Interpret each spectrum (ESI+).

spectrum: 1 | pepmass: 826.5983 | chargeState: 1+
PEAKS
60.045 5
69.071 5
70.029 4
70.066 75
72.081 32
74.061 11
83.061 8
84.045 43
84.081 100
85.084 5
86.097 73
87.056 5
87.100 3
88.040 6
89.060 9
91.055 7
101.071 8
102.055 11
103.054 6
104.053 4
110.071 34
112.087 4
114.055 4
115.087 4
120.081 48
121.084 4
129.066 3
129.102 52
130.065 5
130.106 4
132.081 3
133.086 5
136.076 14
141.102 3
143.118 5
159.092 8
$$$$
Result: By mass alone: 159.092 C10H11N2+, 136.076 C8H10NO+, 129.102 C6H13N2O+, 120.081 C8H10N+, 110.071 C5H8N3+, 103.054 C8H7+, 102.055 C4H8NO2+, 101.071 C4H9N2O+, 91.055 C7H7+, 89.060 C4H9O2+, 88.040 C3H6NO2+, 87.056 C3H7N2O+, 86.097 C5H12N+, 84.081 C5H10N+, 84.045 C4H6NO+, 83.061 C4H7N2+, 74.061 C3H8NO+, 72.081 C4H10N+, 70.066 C4H8N+, 69.071 C5H9+. Formula: undetermined. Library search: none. Retention 147 s.

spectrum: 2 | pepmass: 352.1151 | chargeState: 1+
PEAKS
55.055 3 = C4H7+
60.045 2 = C2H6NO+
67.055 2 = C5H7+
68.050 1 = C4H6N+
69.070 1 = C5H9+
69.969 3
79.055 2 = C6H7+
81.034 2 = C5H5O+
81.070 2 = C6H9+
83.050 2 = C5H7O+
84.045 2 = C4H6NO+
85.029 1 = C4H5O2+
91.055 1 = C7H7+
93.070 2 = C7H9+
101.060 2 = C5H9O2+
108.044 3 = C6H6NO+
111.044 4 = C6H7O2+
112.039 1 = C5H6NO2+
119.085 1 = C9H11+
121.028 4 = C7H5O2+
123.044 1 = C7H7O2+
134.060 3 = C8H8NO+
151.039 3 = C8H7O3+
154.061 1
156.076 3
167.034 2 = C8H7O4+ (C10H12NNaO lost)
179.034 3 = C9H7O4+ (C9H12NNaO lost)
196.061 2 = C9H10NO4+ (C9H9NaO lost)
197.044 1 = C9H9O5+ (C9H10NNa lost)
232.081 1
274.092 7
334.112 3
350.099 2
350.159 1
350.233 1
352.115 100 = precursor
$$$$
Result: Ion formula probably C18H19NNaO5+. Another ion of the same compound would help confirm this. (p = 0.68). Retention 147 s.

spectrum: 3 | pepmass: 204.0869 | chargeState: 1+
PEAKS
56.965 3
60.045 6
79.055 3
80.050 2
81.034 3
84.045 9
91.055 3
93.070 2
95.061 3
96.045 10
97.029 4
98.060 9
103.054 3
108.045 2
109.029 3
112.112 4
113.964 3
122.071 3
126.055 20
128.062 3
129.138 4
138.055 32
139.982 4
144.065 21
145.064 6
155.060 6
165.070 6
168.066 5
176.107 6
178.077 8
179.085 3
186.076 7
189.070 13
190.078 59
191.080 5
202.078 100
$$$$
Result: Losses from the precursor: C2H4O2 to 144.065. By mass alone: 144.065 C6H10NO3+, 98.060 C5H8NO+, 96.045 C5H6NO+, 84.045 C4H6NO+, 60.045 C2H6NO+. Formula: undetermined. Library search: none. Retention 148 s.

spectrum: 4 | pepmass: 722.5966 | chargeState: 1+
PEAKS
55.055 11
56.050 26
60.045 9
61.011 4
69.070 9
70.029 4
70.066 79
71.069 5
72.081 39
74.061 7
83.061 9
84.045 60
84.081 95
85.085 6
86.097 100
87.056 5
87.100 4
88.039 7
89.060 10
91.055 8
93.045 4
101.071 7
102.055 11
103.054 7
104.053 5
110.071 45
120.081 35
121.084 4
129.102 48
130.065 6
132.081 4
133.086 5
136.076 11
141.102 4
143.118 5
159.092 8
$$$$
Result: By mass alone: 159.092 C10H11N2+, 136.076 C8H10NO+, 130.065 C9H8N+, 120.081 C8H10N+, 110.071 C5H8N3+, 103.054 C8H7+, 102.055 C4H8NO2+, 101.071 C4H9N2O+, 91.055 C7H7+, 89.060 C4H9O2+, 88.039 C3H6NO2+, 87.056 C3H7N2O+, 86.097 C5H12N+, 84.081 C5H10N+, 84.045 C4H6NO+, 83.061 C4H7N2+, 74.061 C3H8NO+, 72.081 C4H10N+, 70.066 C4H8N+, 69.070 C5H9+, 60.045 C2H6NO+, 56.050 C3H6N+, 55.055 C4H7+. Formula: undetermined. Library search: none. Retention 149 s.

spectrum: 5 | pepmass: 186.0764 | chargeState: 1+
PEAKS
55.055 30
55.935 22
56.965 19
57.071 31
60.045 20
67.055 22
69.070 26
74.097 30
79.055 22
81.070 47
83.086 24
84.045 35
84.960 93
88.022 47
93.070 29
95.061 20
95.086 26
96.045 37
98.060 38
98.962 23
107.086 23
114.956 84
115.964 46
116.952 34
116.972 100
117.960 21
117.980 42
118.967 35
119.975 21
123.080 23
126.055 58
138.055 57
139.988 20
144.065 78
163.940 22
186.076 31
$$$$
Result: Ion formula probably C8H12NO4+. Another ion of the same compound would help confirm this. Retention 149 s.

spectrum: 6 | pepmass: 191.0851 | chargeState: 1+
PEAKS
91.055 1 = C7H7+ (C8H4 lost)
115.054 2 = C9H7+ (C6H4 lost)
165.070 2 = C13H9+ (C2H2 lost)
178.078 2 = C14H10+•
189.070 4
191.085 100 = precursor
$$$$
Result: Ion formula C15H11+; adduct and structure open. (p = 0.99). Retention 149 s.

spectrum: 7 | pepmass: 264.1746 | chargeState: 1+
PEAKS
55.055 3
67.055 4 = C5H7+ (C14H15N lost)
69.070 3
70.066 17 = C4H8N+ (C15H14 lost)
79.055 4 = C6H7+ (C13H15N lost)
81.070 3
91.055 81 = C7H7+ benzyl/tropylium
92.058 5
93.070 2
95.086 2
105.070 62 = C8H9+ (C11H13N lost)
106.073 4
115.054 3 = C9H7+ (C10H15N lost)
117.070 54 = C9H9+ (C10H13N lost)
118.073 5
129.070 7 = C10H9+ (C9H13N lost)
141.070 3
155.085 14 = C12H11+ (C7H11N lost)
178.077 7
179.085 8 = C14H11+ (C5H11N lost)
191.085 28 = C15H11+ (C4H11N lost)
192.090 5
193.101 3
203.086 7
204.093 9 = C16H12+•
205.101 15 = C16H13+ (piece *C=C1c2ccccc2CCc2ccccc21)
210.091 3
217.101 2
218.109 16 = C17H14+•
219.112 3
233.132 57 = C18H17+ (CH5N lost)
234.135 11
264.174 100 = precursor
$$$$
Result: Likely Nortriptyline, CNCCC=C1c2ccccc2CCc2ccccc21 (C19H21N, [M+H]+). Class: Dibenzocycloheptenes. (p = 0.73). Retention 149 s.
Candidates for C19H21N [M+H]+, with the chance of each: Nortriptyline, CNCCC=C1c2ccccc2CCc2ccccc21, p=73% | something else, p=27%

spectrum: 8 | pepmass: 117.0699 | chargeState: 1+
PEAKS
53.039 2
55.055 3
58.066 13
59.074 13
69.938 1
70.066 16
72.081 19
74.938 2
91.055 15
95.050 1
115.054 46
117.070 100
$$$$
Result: By mass alone: 115.054 C9H7+, 91.055 C7H7+, 55.055 C4H7+. Formula: undetermined. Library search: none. Retention 149 s.

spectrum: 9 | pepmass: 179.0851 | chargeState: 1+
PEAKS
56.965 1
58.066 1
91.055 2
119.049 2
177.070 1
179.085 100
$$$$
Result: Ion formula probably C14H11+. Retention 150 s.

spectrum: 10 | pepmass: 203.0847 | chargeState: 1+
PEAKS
84.045 1
96.045 1
103.055 1 = C8H7+ (C8H4 lost)
126.055 1
138.055 1
144.065 1
145.065 1
155.060 1
165.070 1 = C13H9+ (C3H2 lost)
178.077 1 = C14H10+•
189.070 2 = C15H9+ (CH2 lost)
190.078 10 = C15H10+•
203.085 100 = precursor
$$$$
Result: Ion formula probably C16H11+. Possibly formed in the source. (p = 0.83). Retention 150 s.

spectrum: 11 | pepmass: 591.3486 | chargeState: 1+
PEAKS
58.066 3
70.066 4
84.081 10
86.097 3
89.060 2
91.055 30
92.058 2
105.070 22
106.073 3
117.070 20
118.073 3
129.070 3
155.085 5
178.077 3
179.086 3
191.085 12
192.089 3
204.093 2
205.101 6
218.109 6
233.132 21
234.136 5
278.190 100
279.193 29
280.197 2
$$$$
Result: By mass alone: 155.085 C12H11+, 117.070 C9H9+, 105.070 C8H9+, 91.055 C7H7+, 84.081 C5H10N+. Formula: undetermined. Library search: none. Retention 150 s.

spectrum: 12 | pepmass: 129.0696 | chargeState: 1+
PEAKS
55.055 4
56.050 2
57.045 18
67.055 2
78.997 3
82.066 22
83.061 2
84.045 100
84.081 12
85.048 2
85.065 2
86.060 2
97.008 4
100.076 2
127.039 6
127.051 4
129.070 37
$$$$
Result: Formula: undetermined. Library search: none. Retention 150 s.

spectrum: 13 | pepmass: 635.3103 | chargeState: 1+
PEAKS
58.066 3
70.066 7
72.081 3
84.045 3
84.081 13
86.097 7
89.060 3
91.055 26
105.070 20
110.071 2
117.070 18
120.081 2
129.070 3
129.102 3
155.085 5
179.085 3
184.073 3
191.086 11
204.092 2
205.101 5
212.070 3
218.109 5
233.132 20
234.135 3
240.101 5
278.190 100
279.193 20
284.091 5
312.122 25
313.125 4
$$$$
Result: By mass alone: 155.085 C12H11+, 117.070 C9H9+, 105.070 C8H9+, 91.055 C7H7+, 86.097 C5H12N+, 84.081 C5H10N+, 70.066 C4H8N+. Formula: undetermined. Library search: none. Retention 151 s.

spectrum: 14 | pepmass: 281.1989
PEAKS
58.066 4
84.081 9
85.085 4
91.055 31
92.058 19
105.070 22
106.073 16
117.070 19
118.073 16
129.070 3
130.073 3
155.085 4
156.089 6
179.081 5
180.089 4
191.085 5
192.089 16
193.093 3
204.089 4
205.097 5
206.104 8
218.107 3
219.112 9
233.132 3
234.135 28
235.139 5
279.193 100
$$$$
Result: By mass alone: 117.070 C9H9+, 105.070 C8H9+, 91.055 C7H7+, 84.081 C5H10N+. Formula: undetermined. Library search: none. Retention 151 s.

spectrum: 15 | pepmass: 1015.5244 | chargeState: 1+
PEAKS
71.069 3
72.081 25 = C4H10N+
74.061 6 = C3H8NO+
83.061 10 = C4H7N2+
84.045 40 = C4H6NO+
84.081 100 = C5H10N+
85.085 5
86.097 81 = C5H12N+
87.056 3
87.100 4
88.040 4
91.055 6 = C7H7+
93.045 6 = C5H5N2+
95.061 4
96.045 4
101.071 7 = C4H9N2O+
102.055 11 = C4H8NO2+
103.055 5 = C8H7+
110.071 50 = C5H8N3+
111.075 4
112.087 4
115.087 4 = C5H11N2O+
120.081 35 = C8H10N+
126.055 3
127.087 4
129.102 51 = C6H13N2O+
130.065 7 = C9H8N+
130.106 4
132.081 7 = C9H10N+
136.076 14 = C8H10NO+
138.055 5 = C7H8NO2+
141.102 4
143.118 8 = C7H15N2O+
159.092 16 = C10H11N2+
170.059 4
171.113 3
$$$$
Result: Ion formula probably C51H71N10O12+. (p = 0.55). Retention 151 s.

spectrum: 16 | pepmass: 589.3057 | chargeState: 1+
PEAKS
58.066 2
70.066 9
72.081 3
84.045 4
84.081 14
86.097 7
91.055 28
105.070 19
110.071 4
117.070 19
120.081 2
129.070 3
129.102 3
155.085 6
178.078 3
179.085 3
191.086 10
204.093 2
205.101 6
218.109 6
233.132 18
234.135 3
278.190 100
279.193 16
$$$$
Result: By mass alone: 155.085 C12H11+, 117.070 C9H9+, 105.070 C8H9+, 91.055 C7H7+, 86.097 C5H12N+, 84.081 C5H10N+, 70.066 C4H8N+. Formula: undetermined. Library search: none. Retention 152 s.

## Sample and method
Species: Mus musculus
MS platform: Q Exactive
Sample: method: C8 column, positive mode, Q Exactive; run type: standard
Dataset: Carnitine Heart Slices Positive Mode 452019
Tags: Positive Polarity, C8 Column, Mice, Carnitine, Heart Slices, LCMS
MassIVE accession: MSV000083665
